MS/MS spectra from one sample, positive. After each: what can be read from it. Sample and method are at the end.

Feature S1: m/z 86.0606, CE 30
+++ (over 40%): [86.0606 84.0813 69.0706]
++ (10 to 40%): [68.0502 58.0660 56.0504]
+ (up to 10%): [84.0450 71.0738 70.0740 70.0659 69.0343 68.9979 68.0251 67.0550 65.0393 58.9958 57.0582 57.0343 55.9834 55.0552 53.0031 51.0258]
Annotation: Best ion formula, uncertain: C4H8NO+. The call may need more than this one scan. The spectrum may be mixed. Retention 1166 s.

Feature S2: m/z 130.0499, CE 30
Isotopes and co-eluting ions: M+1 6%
+++ (over 40%): [114.0915 84.0449 [C4H6NO+ (CH2O2 lost)]]
++ (10 to 40%): [130.0499 [precursor] 112.1123 84.0813 82.0657 72.0815 70.0658]
+ (up to 10%): [128.0818 128.0706 112.0872 112.0759 110.0602 102.0916 100.0760 88.0762 86.0969 86.0605 85.0653 85.0483 83.0861 74.0243 [C2H4NO2+ (C3H4O lost)] 72.0451 [C3H6NO+ (C2H2O2 lost)] 71.0499 69.0706 58.0660 56.0503 55.0551]
Annotation: Likely formula C5H7NO3 ([M+H]+, ion C5H8NO3+). Retention 1173 s.
Ranked candidates: Pyroglutamic acid, O=C1CCC(C(=O)O)N1 as [M+H]+: 0.18 | 4-hydroxy-2,3-dihydro-1H-pyrrole-2-carboxylic acid, O=C(O)C1CC(O)=CN1 as [M+H]+: 0.08 | 3,4-dihydro-2H-1,4-oxazine-3-carboxylic acid, O=C(O)C1COC=CN1 as [M+H]+: 0.05 | glutamic acid, NC(CCC(=O)O)C(=O)O as [M+H-H2O]+: 0.05 | not listed: 0.64

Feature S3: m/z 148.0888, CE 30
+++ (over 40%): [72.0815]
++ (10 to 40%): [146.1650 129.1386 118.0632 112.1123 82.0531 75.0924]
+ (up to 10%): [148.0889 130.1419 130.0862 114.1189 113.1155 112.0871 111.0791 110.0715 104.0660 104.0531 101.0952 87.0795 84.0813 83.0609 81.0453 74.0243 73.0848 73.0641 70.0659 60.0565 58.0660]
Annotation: Fragments with one fitting formula: 112.1123 C7H14N+, 72.0815 C4H10N+. No confident formula. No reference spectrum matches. The spectrum may be mixed. Retention 1168 s.

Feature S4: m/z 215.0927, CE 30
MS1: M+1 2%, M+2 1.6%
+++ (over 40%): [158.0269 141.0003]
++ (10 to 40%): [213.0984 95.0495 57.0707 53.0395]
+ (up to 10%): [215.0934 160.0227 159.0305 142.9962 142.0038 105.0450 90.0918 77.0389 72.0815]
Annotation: Neutral losses: C6H10O5 to 53.0395. Fragments with one fitting formula: 105.0450 C6H5N2+, 95.0495 C6H7O+, 57.0707 C4H9+, 53.0395 C4H5+. No confident formula. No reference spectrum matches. Retention 1167 s.

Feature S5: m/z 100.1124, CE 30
+++ (over 40%): [100.1123 [precursor] 56.0504 [C3H6N+ (C3H8 lost)]]
++ (10 to 40%): [83.0861 [C6H11+ (NH3 lost)] 82.0657 72.0815 [C4H10N+ (C2H4 lost)] 58.0660 [C3H8N+ (C3H6 lost)] 55.0551 [C4H7+ (C2H7N lost)]]
+ (up to 10%): [83.0497 59.0500]
Annotation: Likely formula C6H13N ([M+H]+, ion C6H14N+). The spectrum may be mixed. Retention 1176 s.

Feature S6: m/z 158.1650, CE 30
+++ (over 40%): [141.0003 113.1076 [C6H13N2+ (C2H7N lost)] 95.0496 89.1078 [C4H13N2+ (C4H7N lost)] 72.0815 [C4H10N+ (C4H10N2 lost)] 53.0395 [C4H5+ (C4H15N3 lost)]]
++ (10 to 40%): [158.1649 [precursor] 140.0817 116.1072 105.0450 98.0968 [C6H12N+ (C2H8N2 lost)] 84.0813 [C5H10N+ (C3H10N2 lost)] 70.0659 [C4H8N+ (C4H12N2 lost)]]
+ (up to 10%): [156.1495 142.9962 142.1226 142.0039 141.1385 [C8H17N2+ (NH3 lost)] 115.1231 [C6H15N2+ (C2H5N lost)] 115.0868 114.1108 114.0915 112.0758 97.0764 97.0652 96.0812 85.0766 [C4H9N2+ (C4H11N lost)] 81.0341]
Annotation: Ion formula C8H20N3+; adduct and structure open. The spectrum may be mixed. Retention 1171 s.

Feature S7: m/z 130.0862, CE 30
+++ (over 40%): [114.0915 86.0970 [C5H12N+ (CO2 lost)] 84.0450 [C4H6NO+ (C2H6O lost)]]
++ (10 to 40%): [130.0863 [precursor] 112.1123 84.0814 [C5H10N+ (CH2O2 lost)] 82.0657 [C5H8N+ (CH4O2 lost)] 72.0815 [C4H10N+ (C2H2O2 lost)] 70.0659 [C4H8N+ (C2H4O2 lost)]]
+ (up to 10%): [128.0819 128.0707 112.0872 112.0759 [C6H10NO+ (H2O lost)] 110.0601 102.0917 100.0761 [C5H10NO+ (CH2O lost)] 88.0762 86.0605 85.0483 83.0860 74.0244 [C2H4NO2+ (C4H8 lost)] 72.0451 [C3H6NO+ (C3H6O lost)] 71.0499 69.0706 60.0565 58.0660 56.0503 55.0551]
Annotation: Likely formula C6H11NO2 ([M+H]+, ion C6H12NO2+). The spectrum may be mixed. Retention 1167 s.

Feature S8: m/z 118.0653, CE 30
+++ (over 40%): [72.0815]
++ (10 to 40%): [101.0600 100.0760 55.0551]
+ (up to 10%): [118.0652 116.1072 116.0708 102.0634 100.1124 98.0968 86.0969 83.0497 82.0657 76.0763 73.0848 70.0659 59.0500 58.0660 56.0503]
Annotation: Ion formula C8H8N+; adduct and structure open. Some main peaks are unassigned, so the spectrum may be mixed. The spectrum may be mixed. Retention 1169 s.

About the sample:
Sample origin: Mus musculus gut microbiota
Instrument: Thermo Q Exactive Orbitrap
Study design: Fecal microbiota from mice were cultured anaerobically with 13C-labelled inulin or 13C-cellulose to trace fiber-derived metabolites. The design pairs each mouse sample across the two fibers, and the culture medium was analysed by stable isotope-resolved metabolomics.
Dose: 4 g/L
Time: 24 h
Treatment: 13C-cellulose
Material: culture medium of fecal microbiota
Method: HILIC positive mode
Study: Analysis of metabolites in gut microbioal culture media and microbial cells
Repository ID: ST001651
